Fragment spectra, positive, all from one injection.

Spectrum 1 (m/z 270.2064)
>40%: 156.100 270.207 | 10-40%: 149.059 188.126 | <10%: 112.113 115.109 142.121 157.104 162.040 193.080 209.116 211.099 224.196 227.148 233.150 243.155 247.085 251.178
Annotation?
Ion C15H28NO3+, likely [M+H]+ of C15H27NO3; structure open. Confidence 0.78. Elutes at 179 s.
Fragment ions: m/z 270.207 C15H28NO3+ (precursor); m/z 188.126 C9H18NO3+ loss of C6H10; m/z 156.100 C8H14NO2+ loss of C7H14O; m/z 142.121 C8H16NO+ loss of C7H12O2

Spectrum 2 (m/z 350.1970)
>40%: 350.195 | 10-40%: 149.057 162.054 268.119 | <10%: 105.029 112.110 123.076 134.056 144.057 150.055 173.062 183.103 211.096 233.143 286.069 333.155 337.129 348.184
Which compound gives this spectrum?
Low-mass fragments fit 112.110 C7H14N+. Elutes at 186 s.

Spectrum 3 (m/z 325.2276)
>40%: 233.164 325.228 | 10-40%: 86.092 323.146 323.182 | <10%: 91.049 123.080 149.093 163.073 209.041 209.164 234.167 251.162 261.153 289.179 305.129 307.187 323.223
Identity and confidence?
Composition C21H29N2O+; not identified further. Elutes at 193 s.

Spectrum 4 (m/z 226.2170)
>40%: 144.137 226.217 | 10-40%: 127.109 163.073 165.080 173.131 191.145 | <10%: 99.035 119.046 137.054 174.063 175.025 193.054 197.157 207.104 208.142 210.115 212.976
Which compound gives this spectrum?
Ion formula probably C14H28NO+. Elutes at 193 s.

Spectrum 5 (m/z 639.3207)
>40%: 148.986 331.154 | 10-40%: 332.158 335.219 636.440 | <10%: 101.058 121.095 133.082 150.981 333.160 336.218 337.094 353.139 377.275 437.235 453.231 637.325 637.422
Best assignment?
Composition C28H56NaO10S2+; not identified further. This scan alone may not settle the call. Confidence 0.91. Elutes at 243 s.
Fragment ions: m/z 353.139 C12H26NaO10+; m/z 148.986 C2H6NaO4S+; m/z 101.058 C5H9O2+

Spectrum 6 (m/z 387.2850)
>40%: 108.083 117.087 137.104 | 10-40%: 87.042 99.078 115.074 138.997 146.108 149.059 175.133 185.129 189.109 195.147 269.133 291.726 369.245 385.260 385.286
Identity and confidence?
Low-mass fragments fit 87.042 C4H7O2+. Elutes at 267 s.

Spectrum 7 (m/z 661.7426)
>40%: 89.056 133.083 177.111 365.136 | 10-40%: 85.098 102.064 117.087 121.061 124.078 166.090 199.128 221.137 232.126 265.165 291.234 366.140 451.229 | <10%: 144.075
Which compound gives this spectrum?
Low-mass fragments fit 144.075 C5H10N3O2+, 102.064 C3H8N3O+. Elutes at 272 s.

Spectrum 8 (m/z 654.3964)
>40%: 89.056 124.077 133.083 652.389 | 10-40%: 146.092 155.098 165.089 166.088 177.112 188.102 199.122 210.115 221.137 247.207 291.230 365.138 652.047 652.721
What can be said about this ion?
No confident match or formula. Elutes at 272 s.

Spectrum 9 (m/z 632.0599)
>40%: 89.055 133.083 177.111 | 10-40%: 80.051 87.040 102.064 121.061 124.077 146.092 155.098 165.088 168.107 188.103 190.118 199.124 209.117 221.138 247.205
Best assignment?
Low-mass fragments fit 80.051 C5H6N+. Elutes at 273 s.

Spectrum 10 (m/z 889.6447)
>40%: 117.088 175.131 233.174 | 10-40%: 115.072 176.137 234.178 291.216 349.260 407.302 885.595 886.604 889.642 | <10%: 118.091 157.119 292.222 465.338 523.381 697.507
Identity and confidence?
[M+H]+ of C45H92O16; best candidate, uncertain: CC(O)COC(C)COC(C)COC(C)COC(C)COC(C)COC(C)COC(C)COC(C)COC(C)COC(C)COC(C)COC(C)COC(C)COC(C)CO. Class: Organooxygen compounds. Confidence 0.68. Elutes at 286 s.
Fragment ions: m/z 889.642 C45H93O16+ (precursor); m/z 697.507 C36H73O12+ loss of C9H20O4; m/z 523.381 C27H55O9+; m/z 407.302 C21H43O7+; m/z 349.260 C18H37O6+; m/z 291.216 C15H31O5+; m/z 233.174 C12H25O4+; m/z 175.131 C9H19O3+
Chance of each structure for C45H92O16 [M+H]+: 68% CC(O)COC(C)COC(C)COC(C)COC(C)COC(C)COC(C)COC(C)COC(C)COC(C)COC(C)COC(C)COC(C)COC(C)COC(C)CO; 32% something else

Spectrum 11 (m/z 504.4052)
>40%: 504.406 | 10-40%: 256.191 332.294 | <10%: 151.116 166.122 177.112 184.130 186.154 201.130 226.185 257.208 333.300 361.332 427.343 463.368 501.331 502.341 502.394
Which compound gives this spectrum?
Ion formula probably C31H54NO4+. This ion alone may not settle the call. Confidence 0.54. Elutes at 346 s.
Fragment ions: m/z 504.406 C31H54NO4+ (precursor); m/z 332.294 C22H38NO+ loss of C9H16O3; m/z 257.208 C15H29O3+; m/z 256.191 C14H26NO3+; m/z 166.122 C10H16NO+

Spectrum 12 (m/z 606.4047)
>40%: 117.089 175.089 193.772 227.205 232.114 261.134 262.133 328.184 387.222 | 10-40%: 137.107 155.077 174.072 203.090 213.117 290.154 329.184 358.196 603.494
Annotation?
Low-mass fragments fit 137.107 C8H13N2+. Elutes at 416 s.

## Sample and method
Organism or sample type: Homo sapiens
Acquired on: maXis
Material: skin
Clinical group: healthy
Dataset: DrugMetabolism
Repository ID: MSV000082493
